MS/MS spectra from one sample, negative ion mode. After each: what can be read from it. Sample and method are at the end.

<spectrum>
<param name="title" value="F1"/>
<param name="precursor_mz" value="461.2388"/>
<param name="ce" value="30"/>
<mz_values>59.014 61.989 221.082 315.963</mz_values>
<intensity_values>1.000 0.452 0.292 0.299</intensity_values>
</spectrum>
Ion formula probably C22H37O10-. The spectrum may be mixed. tR 0.8 min.
Peaks: 221.082 C12H13O4- | 59.014 C2H3O2-

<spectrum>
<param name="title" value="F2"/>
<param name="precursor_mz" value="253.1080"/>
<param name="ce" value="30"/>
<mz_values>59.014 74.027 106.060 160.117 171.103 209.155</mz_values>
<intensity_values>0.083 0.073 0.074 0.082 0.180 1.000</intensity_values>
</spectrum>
The ion is C13H17O5-. Another ion of the same compound would help confirm this. The spectrum may be mixed. tR 0.8 min.

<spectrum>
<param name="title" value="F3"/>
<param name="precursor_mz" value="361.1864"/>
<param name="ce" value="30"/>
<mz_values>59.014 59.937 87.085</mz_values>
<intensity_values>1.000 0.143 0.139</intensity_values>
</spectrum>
The ion is C17H29O8-. A better scan would help confirm this. The spectrum may be mixed. tR 0.8 min.
Peaks: 59.014 C2H3O2-

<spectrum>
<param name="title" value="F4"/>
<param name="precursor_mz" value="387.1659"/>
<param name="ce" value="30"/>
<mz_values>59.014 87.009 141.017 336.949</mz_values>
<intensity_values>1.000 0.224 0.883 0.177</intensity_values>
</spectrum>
Ion formula probably C18H27O9-. A better scan would help confirm this. The spectrum may be mixed. tR 0.8 min.
Peaks: 87.009 C3H3O3- | 59.014 C2H3O2-

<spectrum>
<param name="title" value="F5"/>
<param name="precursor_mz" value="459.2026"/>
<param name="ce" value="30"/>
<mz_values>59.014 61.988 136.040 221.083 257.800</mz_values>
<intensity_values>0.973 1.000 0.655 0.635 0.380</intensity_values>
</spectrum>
Ion formula probably C25H31O8-. A better scan would help confirm this. The spectrum may be mixed. tR 0.8 min.

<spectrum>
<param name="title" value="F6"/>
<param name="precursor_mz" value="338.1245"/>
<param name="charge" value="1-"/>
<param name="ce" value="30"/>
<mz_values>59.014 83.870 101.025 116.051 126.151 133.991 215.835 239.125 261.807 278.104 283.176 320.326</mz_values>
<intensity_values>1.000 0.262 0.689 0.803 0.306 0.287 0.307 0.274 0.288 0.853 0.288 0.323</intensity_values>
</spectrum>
Ion formula probably C16H20NO7-. A better scan would help confirm this. tR 0.8 min.
Peaks: 278.104 C14H16NO5- (C2H4O2 lost) | 116.051 C8H6N- | 101.025 C4H5O3- | 59.014 C2H3O2-

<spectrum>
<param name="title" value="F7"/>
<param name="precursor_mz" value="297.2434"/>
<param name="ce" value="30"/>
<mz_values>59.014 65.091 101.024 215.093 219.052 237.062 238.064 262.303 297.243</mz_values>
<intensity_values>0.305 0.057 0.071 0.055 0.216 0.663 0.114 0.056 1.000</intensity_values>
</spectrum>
The ion is C18H33O3-. A better scan would help confirm this. The spectrum may be mixed. tR 0.8 min.

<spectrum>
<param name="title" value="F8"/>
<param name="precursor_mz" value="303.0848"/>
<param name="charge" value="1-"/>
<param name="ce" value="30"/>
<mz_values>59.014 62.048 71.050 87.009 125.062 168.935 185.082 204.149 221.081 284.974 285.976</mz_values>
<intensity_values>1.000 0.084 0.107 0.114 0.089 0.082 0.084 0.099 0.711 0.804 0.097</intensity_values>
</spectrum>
Unknown. The spectrum may be mixed. tR 0.8 min.

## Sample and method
Source: Caenorhabditis elegans
Acquired on: Thermo Orbitrap ID-X Tribrid
Preparation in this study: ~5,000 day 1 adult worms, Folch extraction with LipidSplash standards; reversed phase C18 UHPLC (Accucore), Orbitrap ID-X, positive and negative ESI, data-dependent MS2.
Sample metadata: medium: NGM plates with OP50, 51 mM NaCl; material: whole worms (day 1 adults); method: negative mode lipidomics, C18; genotype: osm-8(dr170) mutant; time: day 1 adult
Project: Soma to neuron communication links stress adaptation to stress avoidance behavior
